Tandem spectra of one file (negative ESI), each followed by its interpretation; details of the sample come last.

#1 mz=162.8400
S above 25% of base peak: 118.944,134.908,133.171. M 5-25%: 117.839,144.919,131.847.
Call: Reads as inorganic or metal-containing ion. Confidence 0.65. The spectrum may be mixed. tR 105.4 min. Energy setting: 35.

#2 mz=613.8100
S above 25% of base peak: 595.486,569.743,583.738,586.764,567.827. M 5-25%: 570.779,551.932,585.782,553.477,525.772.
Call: Reads as inorganic or metal-containing ion. Confidence 0.65. The spectrum may be mixed. tR 105.4 min. Energy setting: 35.

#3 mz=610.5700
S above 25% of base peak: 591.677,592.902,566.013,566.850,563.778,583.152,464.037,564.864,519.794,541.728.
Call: Reads as inorganic or metal-containing ion. Confidence 0.65. tR 105.5 min. Energy setting: 35.

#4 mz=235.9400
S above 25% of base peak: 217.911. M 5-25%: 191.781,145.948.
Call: Reads as inorganic or metal-containing ion. Confidence 0.65. tR 105.5 min. Energy setting: 35.

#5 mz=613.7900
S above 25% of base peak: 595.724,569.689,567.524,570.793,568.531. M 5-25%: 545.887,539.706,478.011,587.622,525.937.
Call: Reads as inorganic or metal-containing ion. Confidence 0.65. tR 105.6 min. Energy setting: 35.

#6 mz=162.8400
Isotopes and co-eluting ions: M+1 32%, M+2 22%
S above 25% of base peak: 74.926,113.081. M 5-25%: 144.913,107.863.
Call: Reads as inorganic or metal-containing ion. Confidence 0.65. tR 105.9 min. Energy setting: 35.

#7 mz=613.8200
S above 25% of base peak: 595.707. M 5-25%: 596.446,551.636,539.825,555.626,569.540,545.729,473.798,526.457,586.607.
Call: Reads as inorganic or metal-containing ion. Confidence 0.65. The spectrum may be mixed. tR 106.0 min. Energy setting: 35.

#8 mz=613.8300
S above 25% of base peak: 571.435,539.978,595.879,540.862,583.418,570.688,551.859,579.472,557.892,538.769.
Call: Reads as inorganic or metal-containing ion. Confidence 0.65. The spectrum may be mixed. tR 106.1 min. Energy setting: 35.

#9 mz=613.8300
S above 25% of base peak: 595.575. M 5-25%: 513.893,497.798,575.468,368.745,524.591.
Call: Reads as inorganic or metal-containing ion. Confidence 0.65. The spectrum may be mixed. tR 106.8 min. Energy setting: 35.

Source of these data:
Listed for the study as a whole: food metagenome, blank sample
Instrument: LTQ-FT (Thermo Fisher Scientific)
Sample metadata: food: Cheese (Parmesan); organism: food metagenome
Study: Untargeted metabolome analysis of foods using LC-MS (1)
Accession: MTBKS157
